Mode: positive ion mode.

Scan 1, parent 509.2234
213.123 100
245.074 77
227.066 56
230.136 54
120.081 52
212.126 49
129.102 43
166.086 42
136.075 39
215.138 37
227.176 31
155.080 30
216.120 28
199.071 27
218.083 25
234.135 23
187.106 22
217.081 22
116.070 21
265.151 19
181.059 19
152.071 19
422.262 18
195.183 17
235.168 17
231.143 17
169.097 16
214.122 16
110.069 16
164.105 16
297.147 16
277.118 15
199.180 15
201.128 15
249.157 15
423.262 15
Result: By mass alone: 152.071 C8H10NO2+, 120.081 C8H10N+, 116.070 C5H10NO2+. It comes off at 3.5 min.

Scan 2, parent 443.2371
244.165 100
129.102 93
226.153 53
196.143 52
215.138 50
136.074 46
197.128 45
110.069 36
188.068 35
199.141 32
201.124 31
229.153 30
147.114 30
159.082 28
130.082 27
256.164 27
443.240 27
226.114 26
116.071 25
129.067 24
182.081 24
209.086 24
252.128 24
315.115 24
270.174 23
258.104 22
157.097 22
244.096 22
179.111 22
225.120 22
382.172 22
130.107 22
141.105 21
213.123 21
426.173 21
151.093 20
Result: By mass alone: 129.102 C6H13N2O+, 116.071 C5H10NO2+. It comes off at 2.6 min.

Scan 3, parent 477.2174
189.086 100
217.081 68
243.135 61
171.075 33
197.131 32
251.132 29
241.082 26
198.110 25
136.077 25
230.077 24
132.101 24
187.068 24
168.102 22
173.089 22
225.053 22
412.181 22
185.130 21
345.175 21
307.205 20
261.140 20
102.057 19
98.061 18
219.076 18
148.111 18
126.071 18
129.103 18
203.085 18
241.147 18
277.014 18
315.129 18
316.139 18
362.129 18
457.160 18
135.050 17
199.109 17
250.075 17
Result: Neutral losses: C5H8O4 to 345.175. By mass alone: 171.075 C7H11N2O3+, 148.111 C10H14N+, 98.061 C5H8NO+. It comes off at 1.6 min.

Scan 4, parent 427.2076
216.122 100 C10H18NO4+
198.112 96 C10H16NO3+
343.164 85 C19H23N2O4+ loss of CH8O4
150.091 69 C9H12NO+
167.081 36 C8H11N2O2+
208.058 32
391.178 31
182.117 31 C10H16NO2+
220.088 30 C16H12O+•
373.177 29 C20H25N2O5+ loss of 3 H2O
120.081 29 C8H10N+
162.054 27 C9H8NO2+
198.090 27 C13H12NO+
292.120 27 C18H16N2O2+•
136.077 26
111.048 24
178.083 23
265.155 23 C14H21N2O3+
151.094 21
299.179 21
175.118 21
183.150 21 C10H19N2O+
228.113 21 C15H16O2+•
257.104 21
183.122 20
219.152 20
222.080 19
135.059 19
192.049 19 C6H10NO6+
195.086 19 C7H15O6+
117.994 19
203.113 19
251.151 19 C14H21NO3+•
300.070 19 C12H14NO8+
149.983 18
251.100 18
Result: Ion formula probably C20H31N2O8+. This scan alone may not settle the call. (p = 0.63). It comes off at 2.2 min.

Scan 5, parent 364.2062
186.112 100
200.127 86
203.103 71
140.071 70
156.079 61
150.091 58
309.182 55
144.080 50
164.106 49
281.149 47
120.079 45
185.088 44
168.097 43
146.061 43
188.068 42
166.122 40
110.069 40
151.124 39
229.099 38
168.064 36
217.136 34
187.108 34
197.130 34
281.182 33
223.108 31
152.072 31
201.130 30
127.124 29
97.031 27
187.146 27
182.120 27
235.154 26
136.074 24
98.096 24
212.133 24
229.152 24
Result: By mass alone: 144.080 C10H10N+, 140.071 C7H10NO2+, 98.096 C6H12N+. It comes off at 1.2 min.

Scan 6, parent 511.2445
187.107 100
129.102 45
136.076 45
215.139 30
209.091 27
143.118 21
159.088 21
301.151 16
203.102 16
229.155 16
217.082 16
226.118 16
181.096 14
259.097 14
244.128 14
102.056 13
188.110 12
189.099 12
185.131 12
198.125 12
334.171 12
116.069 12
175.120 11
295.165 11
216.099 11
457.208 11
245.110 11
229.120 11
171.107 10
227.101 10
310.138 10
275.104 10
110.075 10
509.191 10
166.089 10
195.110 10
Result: By mass alone: 136.076 C8H10NO+, 129.102 C6H13N2O+, 102.056 C4H8NO2+. It comes off at 3.3 min.

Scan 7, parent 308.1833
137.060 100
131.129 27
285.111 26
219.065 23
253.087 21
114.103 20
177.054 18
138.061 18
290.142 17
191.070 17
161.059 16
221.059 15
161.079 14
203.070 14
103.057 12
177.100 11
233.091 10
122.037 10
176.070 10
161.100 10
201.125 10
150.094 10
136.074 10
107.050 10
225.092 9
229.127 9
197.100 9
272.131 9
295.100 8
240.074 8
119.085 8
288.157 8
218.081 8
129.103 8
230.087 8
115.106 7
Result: By mass alone: 131.129 C5H15N4+, 129.103 C6H13N2O+, 119.085 C9H11+. Tentative formulas, best first: C17H26NO4+, score 0.12. It comes off at 3.5 min.

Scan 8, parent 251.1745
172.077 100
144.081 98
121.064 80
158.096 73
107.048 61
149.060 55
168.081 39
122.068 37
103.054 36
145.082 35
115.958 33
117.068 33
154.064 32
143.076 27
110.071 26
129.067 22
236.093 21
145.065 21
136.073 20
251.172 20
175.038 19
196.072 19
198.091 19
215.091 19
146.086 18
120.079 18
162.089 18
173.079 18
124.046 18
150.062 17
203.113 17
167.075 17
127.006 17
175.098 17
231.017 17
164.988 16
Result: Ion formula probably C14H23N2O2+. This scan alone may not settle the call. Some main peaks are unassigned, so the spectrum may be mixed. It comes off at 1.3 min.

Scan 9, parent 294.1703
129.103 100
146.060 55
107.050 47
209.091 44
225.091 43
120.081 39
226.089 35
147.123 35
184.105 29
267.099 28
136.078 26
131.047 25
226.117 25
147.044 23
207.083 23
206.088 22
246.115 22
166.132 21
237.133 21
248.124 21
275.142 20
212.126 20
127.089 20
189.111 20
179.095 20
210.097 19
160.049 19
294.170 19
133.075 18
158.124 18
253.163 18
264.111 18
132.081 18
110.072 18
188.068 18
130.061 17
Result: By mass alone: 147.123 C5H15N4O+, 132.081 C9H10N+, 120.081 C8H10N+, 107.050 C7H7O+. It comes off at 3.0 min.

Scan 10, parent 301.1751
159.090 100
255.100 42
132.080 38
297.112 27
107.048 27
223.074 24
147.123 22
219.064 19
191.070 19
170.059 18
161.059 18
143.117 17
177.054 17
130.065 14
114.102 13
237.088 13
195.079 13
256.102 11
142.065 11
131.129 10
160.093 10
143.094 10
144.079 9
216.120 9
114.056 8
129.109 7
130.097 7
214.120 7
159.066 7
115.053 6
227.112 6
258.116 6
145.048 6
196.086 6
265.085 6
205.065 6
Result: By mass alone: 147.123 C5H15N4O+, 142.065 C10H8N+, 131.129 C5H15N4+, 130.065 C9H8N+, 114.102 C5H12N3+, 114.056 C5H8NO2+. It comes off at 3.2 min.

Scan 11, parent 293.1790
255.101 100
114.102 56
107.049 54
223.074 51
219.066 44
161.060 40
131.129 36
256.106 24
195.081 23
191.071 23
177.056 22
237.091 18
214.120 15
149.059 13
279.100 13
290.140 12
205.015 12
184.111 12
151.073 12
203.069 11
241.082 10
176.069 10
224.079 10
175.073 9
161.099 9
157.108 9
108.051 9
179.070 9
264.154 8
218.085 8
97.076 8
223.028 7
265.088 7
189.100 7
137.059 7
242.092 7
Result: By mass alone: 131.129 C5H15N4+, 97.076 C5H9N2+. It comes off at 3.4 min.

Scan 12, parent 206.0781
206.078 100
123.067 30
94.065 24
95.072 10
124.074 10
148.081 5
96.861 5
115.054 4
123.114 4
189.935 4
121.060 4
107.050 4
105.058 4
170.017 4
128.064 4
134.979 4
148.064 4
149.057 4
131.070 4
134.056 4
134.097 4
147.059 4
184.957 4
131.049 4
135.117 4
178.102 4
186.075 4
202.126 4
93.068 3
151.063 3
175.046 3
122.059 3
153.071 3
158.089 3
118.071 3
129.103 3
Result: By mass alone: 107.050 C7H7O+, 94.065 C6H8N+. It comes off at 2.7 min.

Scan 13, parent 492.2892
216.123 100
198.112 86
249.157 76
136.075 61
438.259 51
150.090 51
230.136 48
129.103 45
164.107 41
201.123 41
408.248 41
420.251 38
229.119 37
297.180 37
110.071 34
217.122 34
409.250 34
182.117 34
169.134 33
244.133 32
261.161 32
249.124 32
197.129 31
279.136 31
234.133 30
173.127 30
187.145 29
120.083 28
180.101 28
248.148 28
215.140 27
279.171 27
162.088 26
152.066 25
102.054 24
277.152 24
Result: Neutral losses: 3 H2O to 438.259. By mass alone: 169.134 C9H17N2O+, 164.107 C10H14NO+, 102.054 C4H8NO2+. It comes off at 3.2 min.

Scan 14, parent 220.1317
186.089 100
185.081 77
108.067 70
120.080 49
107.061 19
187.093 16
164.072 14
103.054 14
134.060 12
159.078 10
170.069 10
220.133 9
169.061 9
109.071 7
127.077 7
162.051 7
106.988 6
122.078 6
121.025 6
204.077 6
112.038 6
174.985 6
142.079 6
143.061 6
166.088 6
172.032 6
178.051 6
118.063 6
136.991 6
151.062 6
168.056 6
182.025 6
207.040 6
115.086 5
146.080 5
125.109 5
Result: By mass alone: 120.080 C8H10N+, 103.054 C8H7+. It comes off at 1.0 min.

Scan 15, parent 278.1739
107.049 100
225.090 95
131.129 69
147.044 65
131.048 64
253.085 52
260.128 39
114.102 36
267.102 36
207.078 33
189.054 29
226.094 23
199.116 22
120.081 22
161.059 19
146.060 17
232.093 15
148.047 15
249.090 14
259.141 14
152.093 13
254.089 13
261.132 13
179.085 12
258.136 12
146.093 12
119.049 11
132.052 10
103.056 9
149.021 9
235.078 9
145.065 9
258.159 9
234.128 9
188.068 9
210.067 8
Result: By mass alone: 131.129 C5H15N4+, 120.081 C8H10N+, 114.102 C5H12N3+. It comes off at 3.3 min.

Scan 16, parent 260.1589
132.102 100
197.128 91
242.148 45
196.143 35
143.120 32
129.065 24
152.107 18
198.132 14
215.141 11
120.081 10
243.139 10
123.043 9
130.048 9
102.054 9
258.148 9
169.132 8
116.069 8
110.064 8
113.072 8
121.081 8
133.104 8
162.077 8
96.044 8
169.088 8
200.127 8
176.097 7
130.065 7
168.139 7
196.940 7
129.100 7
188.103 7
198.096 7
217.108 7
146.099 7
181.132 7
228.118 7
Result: Neutral losses: H2O to 242.148, CH2O2 + H2O to 196.143. Tentative formulas, best first: C11H22N3O4+, score 0.75. If right, neutral C11H21N3O4, [M+H]+. Under C11H22N3O4+: main product ions: 242.148 C11H20N3O3+, 200.127 C10H18NO3+, 197.128 C10H17N2O2+, 196.143 C10H18N3O+, 188.103 C7H14N3O3+, 181.132 C10H17N2O+, 169.132 C9H17N2O+, 152.107 C9H14NO+, 132.102 C6H14NO2+, 129.065 C5H9N2O2+, 123.043 C7H7O2+, 120.081 C8H10N+, 113.072 C5H9N2O+, 96.044 C5H6NO+. It comes off at 0.7 min.

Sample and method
Organisms in the study include: Homo sapiens, Rattus norvegicus
MS platform: maXis
Preparation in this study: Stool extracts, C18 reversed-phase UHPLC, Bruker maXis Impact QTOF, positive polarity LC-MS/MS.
Material: stool
Method: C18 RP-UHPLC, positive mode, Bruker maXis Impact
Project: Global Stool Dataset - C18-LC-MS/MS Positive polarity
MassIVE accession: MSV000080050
